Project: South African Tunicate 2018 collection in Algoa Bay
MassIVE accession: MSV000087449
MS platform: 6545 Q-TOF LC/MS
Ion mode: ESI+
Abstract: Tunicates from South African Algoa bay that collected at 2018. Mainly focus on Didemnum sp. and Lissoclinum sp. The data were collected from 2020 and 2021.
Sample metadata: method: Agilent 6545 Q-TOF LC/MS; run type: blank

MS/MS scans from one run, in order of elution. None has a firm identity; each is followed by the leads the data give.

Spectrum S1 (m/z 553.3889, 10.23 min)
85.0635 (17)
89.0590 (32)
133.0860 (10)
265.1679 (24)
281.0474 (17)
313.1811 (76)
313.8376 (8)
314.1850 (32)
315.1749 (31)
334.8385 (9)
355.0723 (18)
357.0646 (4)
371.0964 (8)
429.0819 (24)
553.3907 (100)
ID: Fragments with one fitting formula: 133.0860 C6H13O3+, 89.0590 C4H9O2+.

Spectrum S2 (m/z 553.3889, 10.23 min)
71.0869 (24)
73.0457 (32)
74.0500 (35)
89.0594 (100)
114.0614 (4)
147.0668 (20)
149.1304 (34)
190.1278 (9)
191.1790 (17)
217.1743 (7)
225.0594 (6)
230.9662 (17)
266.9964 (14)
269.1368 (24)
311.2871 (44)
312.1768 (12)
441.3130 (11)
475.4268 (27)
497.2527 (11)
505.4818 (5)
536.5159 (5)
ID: Tentative composition C33H54NaO5+. A better scan would help confirm this.

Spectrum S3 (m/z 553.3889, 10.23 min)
57.0693 (79) C4H9+
67.0534 (100) C5H7+
67.0739 (4)
69.0684 (53)
173.1303 (19)
174.1259 (53)
190.9971 (94)
207.0311 (49) C7H11O5S+
208.0369 (31)
283.0547 (32)
288.2595 (22)
302.2851 (28)
357.3356 (19) C22H45O3+
ID: Tentative composition C30H58NaO5S+. A better scan would help confirm this. Confidence 0.69.
Possible structures for C30H58O5S [M+Na]+ (probability): Didodecyl 3,3'-sulphinylbispropionate, CCCCCCCCCCCCOC(=O)CC[S+]([O-])CCC(=O)OCCCCCCCCCCCC, p=0.24; something else, p=0.76

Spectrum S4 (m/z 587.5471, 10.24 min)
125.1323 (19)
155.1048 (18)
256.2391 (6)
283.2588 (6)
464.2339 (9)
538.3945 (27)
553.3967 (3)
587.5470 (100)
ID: Tentative composition C36H72N2NaO2+. This ion alone may not settle the call.

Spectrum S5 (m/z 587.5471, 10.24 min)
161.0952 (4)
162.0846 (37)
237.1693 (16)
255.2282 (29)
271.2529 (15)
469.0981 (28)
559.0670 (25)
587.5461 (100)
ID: Tentative composition C36H72N2NaO2+. This ion alone may not settle the call.

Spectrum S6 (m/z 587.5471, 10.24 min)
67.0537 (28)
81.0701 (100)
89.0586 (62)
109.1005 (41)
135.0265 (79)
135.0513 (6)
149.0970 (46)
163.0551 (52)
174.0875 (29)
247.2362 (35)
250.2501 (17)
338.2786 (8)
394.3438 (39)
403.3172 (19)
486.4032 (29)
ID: Tentative composition C36H72N2NaO2+. This ion alone may not settle the call.

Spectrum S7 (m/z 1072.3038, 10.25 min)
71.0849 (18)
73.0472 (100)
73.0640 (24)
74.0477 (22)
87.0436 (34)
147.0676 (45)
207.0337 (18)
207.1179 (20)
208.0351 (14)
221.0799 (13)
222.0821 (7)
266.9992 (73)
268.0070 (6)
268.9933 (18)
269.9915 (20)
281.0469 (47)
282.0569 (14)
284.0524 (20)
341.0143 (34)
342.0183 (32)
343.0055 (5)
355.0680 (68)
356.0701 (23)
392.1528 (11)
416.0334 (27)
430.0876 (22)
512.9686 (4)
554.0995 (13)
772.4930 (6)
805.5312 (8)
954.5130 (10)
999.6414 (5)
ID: Reads as siloxane background ion. Confidence 0.95.

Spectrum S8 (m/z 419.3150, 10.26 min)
55.0542 (17) C4H7+
57.0694 (100) C4H9+
60.0529 (9)
61.0093 (12)
65.0381 (24) C5H5+
93.0327 (28) C6H5O+
105.0684 (13)
149.0216 (57)
150.0270 (20)
ID: Tentatively Diisononyl phthalate, CC(C)CCCCCCOC(=O)c1ccccc1C(=O)OCCCCCCC(C)C or a related isomer (C26H42O4, [M+H]+). Class: Benzene and substituted derivatives. Confidence 0.57.
Possible structures for C26H42O4 [M+H]+ (probability): Diisononyl phthalate, CC(C)CCCCCCOC(=O)c1ccccc1C(=O)OCCCCCCC(C)C, p=0.57; CC(C)CCCCCCCOC(=O)c1ccccc1C(=O)OCCCCCC(C)C, p=0.06; Dinonyl phthalate, CCCCCCCCCOC(=O)c1ccccc1C(=O)OCCCCCCCCC, p=0.05; Bis(3,5,5-trimethylhexyl) phthalate, CC(CCOC(=O)c1ccccc1C(=O)OCCC(C)CC(C)(C)C)CC(C)(C)C, p=0.05; CC(C)CCCCCCCCOC(=O)c1ccccc1C(=O)OCCCCC(C)C, p=0.04; something else, p=0.23
